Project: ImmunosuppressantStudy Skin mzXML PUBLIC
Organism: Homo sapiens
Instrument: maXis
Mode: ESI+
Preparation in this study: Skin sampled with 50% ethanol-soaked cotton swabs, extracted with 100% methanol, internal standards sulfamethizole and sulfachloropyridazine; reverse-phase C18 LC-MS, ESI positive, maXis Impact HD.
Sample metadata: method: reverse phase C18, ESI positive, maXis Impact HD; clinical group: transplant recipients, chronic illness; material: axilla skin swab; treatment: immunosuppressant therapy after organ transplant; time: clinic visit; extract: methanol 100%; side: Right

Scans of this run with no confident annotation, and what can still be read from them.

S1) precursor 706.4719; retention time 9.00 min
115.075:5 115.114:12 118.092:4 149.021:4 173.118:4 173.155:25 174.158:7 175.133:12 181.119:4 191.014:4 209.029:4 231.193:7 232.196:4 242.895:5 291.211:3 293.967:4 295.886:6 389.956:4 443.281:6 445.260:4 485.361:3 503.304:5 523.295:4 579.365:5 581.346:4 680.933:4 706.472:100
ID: Fragments with one fitting formula: 173.118 C9H17O3+.

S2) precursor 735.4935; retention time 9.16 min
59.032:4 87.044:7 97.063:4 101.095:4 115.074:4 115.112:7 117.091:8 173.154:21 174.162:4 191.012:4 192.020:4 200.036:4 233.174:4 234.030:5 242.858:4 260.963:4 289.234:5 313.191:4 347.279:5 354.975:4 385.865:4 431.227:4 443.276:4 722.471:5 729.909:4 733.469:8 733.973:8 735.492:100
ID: Fragments with one fitting formula: 117.091 C6H13O2+, 87.044 C4H7O2+.

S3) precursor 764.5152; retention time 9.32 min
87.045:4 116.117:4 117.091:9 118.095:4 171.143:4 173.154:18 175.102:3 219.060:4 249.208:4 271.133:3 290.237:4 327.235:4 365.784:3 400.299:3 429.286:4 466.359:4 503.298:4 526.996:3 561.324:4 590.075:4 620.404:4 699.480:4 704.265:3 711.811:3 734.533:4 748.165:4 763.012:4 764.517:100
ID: Fragments with one fitting formula: 117.091 C6H13O2+, 87.045 C4H7O2+.

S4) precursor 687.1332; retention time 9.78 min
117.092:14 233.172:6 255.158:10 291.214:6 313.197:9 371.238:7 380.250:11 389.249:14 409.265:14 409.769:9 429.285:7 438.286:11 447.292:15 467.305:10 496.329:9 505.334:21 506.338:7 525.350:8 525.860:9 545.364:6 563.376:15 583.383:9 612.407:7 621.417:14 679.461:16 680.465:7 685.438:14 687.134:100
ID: Fragments with one fitting formula: 117.092 C6H13O2+.
